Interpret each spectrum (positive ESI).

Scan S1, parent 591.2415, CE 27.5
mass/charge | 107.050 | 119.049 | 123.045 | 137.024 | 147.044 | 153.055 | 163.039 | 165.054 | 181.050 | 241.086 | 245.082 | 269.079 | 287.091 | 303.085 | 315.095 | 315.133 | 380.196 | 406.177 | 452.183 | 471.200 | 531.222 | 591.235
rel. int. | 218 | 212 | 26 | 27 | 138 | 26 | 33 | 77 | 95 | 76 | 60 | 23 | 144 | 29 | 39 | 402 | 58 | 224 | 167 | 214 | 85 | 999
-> Precursor loses C2H4O2 to 531.222. Fragments with one fitting formula: 153.055 C8H9O3+, 107.050 C7H7O+.

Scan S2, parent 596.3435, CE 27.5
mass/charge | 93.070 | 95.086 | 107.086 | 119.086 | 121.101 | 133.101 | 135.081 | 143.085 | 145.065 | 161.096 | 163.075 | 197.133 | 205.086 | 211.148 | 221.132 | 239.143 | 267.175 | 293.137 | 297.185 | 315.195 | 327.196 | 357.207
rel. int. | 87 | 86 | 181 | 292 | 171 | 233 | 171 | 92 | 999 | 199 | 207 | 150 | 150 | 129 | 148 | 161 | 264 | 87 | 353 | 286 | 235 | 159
label | C7H9+ | C7H11+ | C8H11+ | C9H11+ | C9H13+ | C10H13+ | C9H11O+ | C11H11+ | C10H9O+ | C11H13O+ | C10H11O2+ | C15H17+ | C12H13O3+ | C16H19+ | C17H17+ | C17H19O+ | C19H23O+ | - | C20H25O2+ | C20H27O3+ | C21H27O3+ | C22H29O4+
-> Best ion formula, uncertain: C31H50NO10+. Estimated probability 0.60.

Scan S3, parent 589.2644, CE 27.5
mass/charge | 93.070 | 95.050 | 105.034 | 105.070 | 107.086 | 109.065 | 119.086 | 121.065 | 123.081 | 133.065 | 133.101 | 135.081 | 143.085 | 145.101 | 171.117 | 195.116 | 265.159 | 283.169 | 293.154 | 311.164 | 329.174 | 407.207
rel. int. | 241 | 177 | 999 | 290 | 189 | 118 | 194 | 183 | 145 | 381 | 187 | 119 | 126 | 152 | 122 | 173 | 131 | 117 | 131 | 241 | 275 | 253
label | C7H9+ | C6H7O+ | C7H5O+ | C8H9+ | C8H11+ | C7H9O+ | C9H11+ | C8H9O+ | C8H11O+ | C9H9O+ | C10H13+ | C9H11O+ | C11H11+ | C11H13+ | C13H15+ | C15H15+ | C19H21O+ | C19H23O2+ | C20H21O2+ | C20H23O3+ | - | C22H31O7+
-> Tentatively 9-Dihydrobaccatin III, CC(=O)OC1C2=C(C)C(O)CC(O)(C(OC(=O)c3ccccc3)C3C4(OC(C)=O)COC4CC(O)C3(C)C1O)C2(C)C or a related isomer (C31H40O11, [M+H]+). Class: Prenol lipids. Estimated probability 0.51.
Candidates for C31H40O11 [M+H]+, with the chance of each: 9-Dihydrobaccatin III, CC(=O)OC1C2=C(C)C(O)CC(O)(C(OC(=O)c3ccccc3)C3C4(OC(C)=O)COC4CC(O)C3(C)C1O)C2(C)C: 0.15 | CC(=O)OC1CC2OCC2(OC(C)=O)C2C(OC(=O)c3ccccc3)C3(O)CC(O)=C(C)C(C(O)C(O)C12C)C3(C)C: 0.09 | 9-Deacetyltaxayuntin E, CC(=O)OC1CC2OCC2(OC(C)=O)C2C(OC(=O)c3ccccc3)C3(C(C)(C)O)CC(O)C(C)=C3C(O)C(O)C12C: 0.05 | none of these: 0.71

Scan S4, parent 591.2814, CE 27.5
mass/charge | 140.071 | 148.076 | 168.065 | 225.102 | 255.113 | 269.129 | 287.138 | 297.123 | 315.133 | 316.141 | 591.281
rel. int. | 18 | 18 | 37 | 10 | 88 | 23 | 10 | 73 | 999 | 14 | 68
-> Tentative formulas, best first: C32H39N4O7+ (score 0.13, explains 96%).

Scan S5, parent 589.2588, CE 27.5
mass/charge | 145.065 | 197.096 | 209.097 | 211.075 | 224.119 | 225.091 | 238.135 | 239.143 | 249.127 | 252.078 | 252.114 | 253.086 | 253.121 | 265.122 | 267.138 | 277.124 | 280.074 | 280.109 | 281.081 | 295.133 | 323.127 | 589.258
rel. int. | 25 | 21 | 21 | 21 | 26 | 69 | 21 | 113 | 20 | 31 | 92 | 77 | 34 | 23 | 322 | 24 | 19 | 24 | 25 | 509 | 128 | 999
label | C10H9O+ | C14H13O+ | C15H13O+ | C14H11O2+ | - | C15H13O2+ | - | C17H19O+ | - | - | C17H16O2+• | C16H13O3+ | - | C18H17O2+ | C18H19O2+ | - | - | - | C17H13O4+ | C19H19O3+ | C20H19O4+ | C38H37O6+ (precursor)
-> Best ion formula, uncertain: C38H37O6+. Estimated probability 0.65.

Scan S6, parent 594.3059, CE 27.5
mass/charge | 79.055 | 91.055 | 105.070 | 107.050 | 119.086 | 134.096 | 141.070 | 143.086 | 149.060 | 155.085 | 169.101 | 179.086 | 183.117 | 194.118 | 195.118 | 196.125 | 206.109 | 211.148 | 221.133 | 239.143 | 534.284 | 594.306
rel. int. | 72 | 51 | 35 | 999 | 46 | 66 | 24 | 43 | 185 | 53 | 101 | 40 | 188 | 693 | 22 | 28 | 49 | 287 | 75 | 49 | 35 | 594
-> Tentative formulas, best first: C34H44NO8+ (score 0.65, explains 90%). Top candidate: [M+H]+ of C34H43NO8. If C34H44NO8+: peaks explained: 239.143 C17H19O+, 221.133 C17H17+, 211.148 C16H19+, 194.118 C11H16NO2+, 183.117 C14H15+, 179.086 C14H11+, 169.101 C13H13+, 155.085 C12H11+, 149.060 C9H9O2+, 143.086 C11H11+, 134.096 C9H12N+, 119.086 C9H11+, 107.050 C7H7O+, 91.055 C7H7+, 79.055 C6H7+.

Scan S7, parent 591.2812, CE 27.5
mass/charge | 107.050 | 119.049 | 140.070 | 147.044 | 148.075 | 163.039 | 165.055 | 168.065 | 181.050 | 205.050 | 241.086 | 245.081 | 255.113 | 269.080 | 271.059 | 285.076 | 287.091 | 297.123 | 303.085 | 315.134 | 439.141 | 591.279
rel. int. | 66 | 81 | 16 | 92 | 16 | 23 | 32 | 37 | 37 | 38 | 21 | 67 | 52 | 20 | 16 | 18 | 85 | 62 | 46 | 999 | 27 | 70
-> Fragments with one fitting formula: 107.050 C7H7O+. Tentative formulas, best first: C32H39N4O7+ (score 0.09, explains 97%).

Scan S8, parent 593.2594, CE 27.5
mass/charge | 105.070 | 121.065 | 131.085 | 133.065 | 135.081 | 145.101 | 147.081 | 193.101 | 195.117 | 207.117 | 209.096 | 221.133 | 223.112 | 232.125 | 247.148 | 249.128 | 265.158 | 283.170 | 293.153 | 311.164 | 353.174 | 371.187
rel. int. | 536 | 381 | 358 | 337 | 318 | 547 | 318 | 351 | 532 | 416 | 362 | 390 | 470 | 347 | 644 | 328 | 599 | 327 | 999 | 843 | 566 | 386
label | C8H9+ | C8H9O+ | C10H11+ | C9H9O+ | C9H11O+ | C11H13+ | C10H11O+ | C15H13+ | C15H15+ | C16H15+ | C15H13O+ | C17H17+ | C16H15O+ | C18H16+• | C19H19+ | C18H17O+ | C19H21O+ | C19H23O2+ | C20H21O2+ | C20H23O3+ | - | -
-> Best ion formula, uncertain: C30H41O12+. Estimated probability 0.84.

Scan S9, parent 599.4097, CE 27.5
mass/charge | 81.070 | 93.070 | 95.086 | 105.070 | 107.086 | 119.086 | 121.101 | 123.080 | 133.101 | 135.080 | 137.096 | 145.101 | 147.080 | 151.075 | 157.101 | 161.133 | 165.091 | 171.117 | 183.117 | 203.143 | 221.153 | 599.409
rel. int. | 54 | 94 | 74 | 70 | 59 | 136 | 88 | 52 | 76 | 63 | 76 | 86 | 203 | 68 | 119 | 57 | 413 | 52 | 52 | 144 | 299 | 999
label | C6H9+ | C7H9+ | C7H11+ | C8H9+ | C8H11+ | C9H11+ | C9H13+ | C8H11O+ | C10H13+ | C9H11O+ | C9H13O+ | C11H13+ | C10H11O+ | C9H11O2+ | C12H13+ | C12H17+ | C10H13O2+ | C13H15+ | C14H15+ | C14H19O+ | C14H21O2+ | C40H55O4+ (precursor)
-> Best ion formula, uncertain: C40H55O4+. Estimated probability 0.81.

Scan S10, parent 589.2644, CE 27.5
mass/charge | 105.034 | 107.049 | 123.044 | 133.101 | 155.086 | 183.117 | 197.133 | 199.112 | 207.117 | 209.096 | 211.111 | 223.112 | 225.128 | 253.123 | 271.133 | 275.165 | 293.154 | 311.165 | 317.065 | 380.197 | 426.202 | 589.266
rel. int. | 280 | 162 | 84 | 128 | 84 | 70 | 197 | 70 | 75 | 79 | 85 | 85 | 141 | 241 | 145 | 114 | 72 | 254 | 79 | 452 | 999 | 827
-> Fragments with one fitting formula: 155.086 C12H11+, 133.101 C10H13+, 123.044 C7H7O2+, 107.049 C7H7O+. Tentative formulas, best first: C25H42N4O10P+ (score 0.11, explains 100%).

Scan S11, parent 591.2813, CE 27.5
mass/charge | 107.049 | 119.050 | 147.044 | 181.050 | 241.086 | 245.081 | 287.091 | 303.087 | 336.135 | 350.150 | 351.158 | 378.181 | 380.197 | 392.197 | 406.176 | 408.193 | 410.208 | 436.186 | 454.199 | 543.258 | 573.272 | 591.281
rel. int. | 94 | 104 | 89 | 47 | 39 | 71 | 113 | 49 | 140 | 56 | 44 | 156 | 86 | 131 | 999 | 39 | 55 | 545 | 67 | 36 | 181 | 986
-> Precursor loses H2O to 573.272. Fragments with one fitting formula: 107.049 C7H7O+. Tentative formulas, best first: C32H39N4O7+ (score 0.38, explains 100%).

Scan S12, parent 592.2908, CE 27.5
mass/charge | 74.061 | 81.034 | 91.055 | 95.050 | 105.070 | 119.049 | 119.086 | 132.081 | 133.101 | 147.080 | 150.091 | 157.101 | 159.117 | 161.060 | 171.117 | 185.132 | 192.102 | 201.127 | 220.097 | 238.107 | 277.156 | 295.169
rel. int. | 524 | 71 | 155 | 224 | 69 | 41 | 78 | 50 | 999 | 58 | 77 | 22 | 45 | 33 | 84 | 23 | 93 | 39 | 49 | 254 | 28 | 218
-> Fragments with one fitting formula: 171.117 C13H15+, 150.091 C9H12NO+, 133.101 C10H13+, 119.086 C9H11+, 105.070 C8H9+, 95.050 C6H7O+, 91.055 C7H7+.

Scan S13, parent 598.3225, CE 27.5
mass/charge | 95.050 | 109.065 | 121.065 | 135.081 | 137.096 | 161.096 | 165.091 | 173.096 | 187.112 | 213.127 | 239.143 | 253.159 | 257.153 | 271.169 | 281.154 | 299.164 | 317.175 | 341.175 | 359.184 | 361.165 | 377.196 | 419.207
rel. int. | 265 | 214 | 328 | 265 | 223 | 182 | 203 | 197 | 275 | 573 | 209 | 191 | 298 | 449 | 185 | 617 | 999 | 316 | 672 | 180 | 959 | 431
label | C6H7O+ | C7H9O+ | C8H9O+ | C9H11O+ | C9H13O+ | C11H13O+ | C10H13O2+ | C12H13O+ | C13H15O+ | C15H17O+ | C17H19O+ | C18H21O+ | C17H21O2+ | C18H23O2+ | C19H21O2+ | C19H23O3+ | C19H25O4+ | - | - | C20H25O6+ | C21H29O6+ | C23H31O7+
-> Ion C30H48NO11+, likely [M+NH4]+ of C30H44O11; structure open. Estimated probability 0.81.

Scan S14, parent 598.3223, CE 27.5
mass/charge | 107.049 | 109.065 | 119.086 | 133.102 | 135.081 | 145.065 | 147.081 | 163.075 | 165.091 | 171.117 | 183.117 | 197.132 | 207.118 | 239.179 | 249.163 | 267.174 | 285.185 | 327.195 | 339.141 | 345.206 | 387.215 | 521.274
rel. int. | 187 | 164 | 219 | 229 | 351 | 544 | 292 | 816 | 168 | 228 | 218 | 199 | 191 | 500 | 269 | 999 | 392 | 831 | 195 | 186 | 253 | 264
label | C7H7O+ | C7H9O+ | C9H11+ | C10H13+ | C9H11O+ | C10H9O+ | C10H11O+ | C10H11O2+ | C10H13O2+ | C13H15+ | C14H15+ | C15H17+ | C16H15+ | C18H23+ | C19H21+ | C19H23O+ | C19H25O2+ | C21H27O3+ | - | C21H29O4+ | - | C28H41O9+ (loss of C2H7NO2)
-> Best ion formula, uncertain: C30H48NO11+. Estimated probability 0.60.

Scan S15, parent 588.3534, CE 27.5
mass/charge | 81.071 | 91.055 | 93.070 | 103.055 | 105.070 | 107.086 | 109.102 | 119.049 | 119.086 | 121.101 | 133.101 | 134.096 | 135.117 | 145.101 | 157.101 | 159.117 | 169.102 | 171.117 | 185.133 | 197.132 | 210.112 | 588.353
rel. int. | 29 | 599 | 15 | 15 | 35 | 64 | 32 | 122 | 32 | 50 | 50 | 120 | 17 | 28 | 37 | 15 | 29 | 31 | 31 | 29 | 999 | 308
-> Tentative formulas, best first: C33H50NO8+ (score 0.82, explains 97%). If C33H50NO8+: fragments: 210.112 C11H16NO3+, 134.096 C9H12N+, 133.101 C10H13+, 121.101 C9H13+, 119.049 C8H7O+, 107.086 C8H11+, 91.055 C7H7+.

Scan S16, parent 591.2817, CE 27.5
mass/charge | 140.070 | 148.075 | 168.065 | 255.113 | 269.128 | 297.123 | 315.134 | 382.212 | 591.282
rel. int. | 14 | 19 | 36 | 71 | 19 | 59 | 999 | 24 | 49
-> Tentative formulas, best first: C32H39N4O7+ (score 0.13, explains 93%).

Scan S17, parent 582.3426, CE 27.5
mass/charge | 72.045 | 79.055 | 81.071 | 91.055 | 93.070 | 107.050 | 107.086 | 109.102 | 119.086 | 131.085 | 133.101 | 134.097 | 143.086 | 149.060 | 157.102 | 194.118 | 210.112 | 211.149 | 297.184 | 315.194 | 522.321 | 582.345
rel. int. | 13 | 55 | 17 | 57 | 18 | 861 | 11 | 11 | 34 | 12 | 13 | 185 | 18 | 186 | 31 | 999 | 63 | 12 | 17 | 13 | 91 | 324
label | - | C6H7+ | - | C7H7+ | - | C7H7O+ | - | - | - | - | - | C9H12N+ | - | C9H9O2+ | - | C11H16NO2+ | C11H16NO3+ | - | - | - | C32H44NO5+ (loss of C2H4O2) | C34H48NO7+ (precursor)
-> Tentatively C=C1C(OC(=O)CC(c2ccccc2)N(C)C)CCC2(C)CC(O)C(OC(C)=O)C3=C(C)C(=O)CC(C(O)C12)C3(C)C or a related isomer (C34H47NO7, [M+H]+). Class: Prenol lipids. Estimated probability 0.51.

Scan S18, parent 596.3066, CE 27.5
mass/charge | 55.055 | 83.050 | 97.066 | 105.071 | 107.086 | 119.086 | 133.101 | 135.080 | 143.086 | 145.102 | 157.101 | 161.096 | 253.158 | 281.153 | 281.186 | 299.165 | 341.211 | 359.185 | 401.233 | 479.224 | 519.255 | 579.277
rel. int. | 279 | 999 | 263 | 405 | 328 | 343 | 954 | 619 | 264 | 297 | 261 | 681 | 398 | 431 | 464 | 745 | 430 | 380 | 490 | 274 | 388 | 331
label | C4H7+ | C5H7O+ | C6H9O+ | C8H9+ | C8H11+ | C9H11+ | C10H13+ | C9H11O+ | C11H11+ | C11H13+ | C12H13+ | C11H13O+ | C18H21O+ | C19H21O2+ | - | C19H23O3+ | C22H29O3+ | C21H27O5+ | C24H33O5+ | - | - | -
-> Best ion formula, uncertain: C30H46NO11+. Estimated probability 0.84.

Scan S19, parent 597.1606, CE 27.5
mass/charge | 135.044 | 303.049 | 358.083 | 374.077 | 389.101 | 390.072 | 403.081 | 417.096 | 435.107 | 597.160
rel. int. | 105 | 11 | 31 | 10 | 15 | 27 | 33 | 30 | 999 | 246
label | C8H7O2+ | - | - | - | - | - | - | - | C24H19O8+ | C30H29O13+ (precursor)
-> Best ion formula, uncertain: C30H29O13+. Estimated probability 0.61.

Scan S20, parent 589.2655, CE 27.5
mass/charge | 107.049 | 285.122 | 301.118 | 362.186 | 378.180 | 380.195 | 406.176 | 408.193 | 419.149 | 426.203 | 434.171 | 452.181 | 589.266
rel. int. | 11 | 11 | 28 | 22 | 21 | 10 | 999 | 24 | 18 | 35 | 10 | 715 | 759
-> Tentative formulas, best first: C32H37N4O7+ (score 0.11, explains 97%).

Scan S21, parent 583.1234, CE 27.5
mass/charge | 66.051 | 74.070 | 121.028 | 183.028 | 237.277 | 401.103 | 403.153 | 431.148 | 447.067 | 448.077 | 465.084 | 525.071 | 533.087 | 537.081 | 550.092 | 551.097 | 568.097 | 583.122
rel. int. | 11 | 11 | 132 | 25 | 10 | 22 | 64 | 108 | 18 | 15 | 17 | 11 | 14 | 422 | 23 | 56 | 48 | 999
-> Precursor loses CH4O to 551.097, C2H6O to 537.081.

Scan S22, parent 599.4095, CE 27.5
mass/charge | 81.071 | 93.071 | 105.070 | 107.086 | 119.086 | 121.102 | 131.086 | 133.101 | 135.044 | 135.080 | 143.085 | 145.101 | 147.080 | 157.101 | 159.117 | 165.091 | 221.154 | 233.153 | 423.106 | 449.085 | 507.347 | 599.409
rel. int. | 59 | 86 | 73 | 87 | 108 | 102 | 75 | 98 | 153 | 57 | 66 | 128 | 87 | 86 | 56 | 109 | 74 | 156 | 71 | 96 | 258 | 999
label | C6H9+ | C7H9+ | C8H9+ | C8H11+ | C9H11+ | C9H13+ | C10H11+ | C10H13+ | C8H7O2+ | C9H11O+ | C11H11+ | C11H13+ | C10H11O+ | C12H13+ | C12H15+ | C10H13O2+ | C14H21O2+ | C15H21O2+ | - | - | C33H47O4+ (loss of C7H8) | C40H55O4+ (precursor)
-> Best ion formula, uncertain: C40H55O4+. Class: Prenol lipids. Estimated probability 0.80.

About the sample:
Source given for the study: Taxus wallichiana var. chinensis
Acquired on: Q Exactive
Study: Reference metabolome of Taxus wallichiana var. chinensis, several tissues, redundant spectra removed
